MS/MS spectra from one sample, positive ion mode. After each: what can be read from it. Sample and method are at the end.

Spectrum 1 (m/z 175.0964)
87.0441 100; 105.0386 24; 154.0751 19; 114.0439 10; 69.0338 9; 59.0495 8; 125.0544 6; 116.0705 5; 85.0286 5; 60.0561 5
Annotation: Ion C8H15O4+, likely [M+H]+ of C8H14O4; structure open. It comes off at 0.5 min.
Peak assignments: m/z 59.0495 C3H7O+; m/z 69.0338 C4H5O+; m/z 85.0286 C4H5O2+ loss of C4H10O2; m/z 87.0441 C4H7O2+ loss of C4H8O2
Candidates for C8H14O4 [M+H]+, with the chance of each: Fructone, CCOC(=O)CC1(C)OCCO1 0.22; other 0.78

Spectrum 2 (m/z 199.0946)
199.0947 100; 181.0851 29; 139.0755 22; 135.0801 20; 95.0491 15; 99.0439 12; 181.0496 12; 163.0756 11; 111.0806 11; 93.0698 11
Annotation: Losses from the precursor: H2O to 181.0851. By mass alone: 135.0801 C9H11O+, 99.0439 C5H7O2+, 95.0491 C6H7O+, 93.0698 C7H9+. It comes off at 0.5 min.

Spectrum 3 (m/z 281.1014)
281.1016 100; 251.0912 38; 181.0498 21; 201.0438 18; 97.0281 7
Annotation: Tentative composition C14H17O6+. This ion alone may not settle the call. It comes off at 0.5 min.
Peak assignments: m/z 97.0281 C5H5O2+; m/z 181.0498 C9H9O4+; m/z 251.0912 C13H15O5+ loss of CH2O; m/z 281.1016 C14H17O6+ precursor

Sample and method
Species: Homo sapiens
Acquired on: Q Exactive
Preparation in this study: Dry swabs extracted with ethanol-water or methanol-water, with sulfa drug internal standards; reverse-phase C18 LC-MS on Q Exactive, positive electrospray.
Sample: method: C18 reverse phase, positive ESI, Q Exactive; clinical group: Staphylococcus aureus device infection; material: nasal cavity swab; time: day 26; treatment: bacteriophage therapy with antibiotics; extract: ethanol-water (1:1)
Title: Bacteriophage
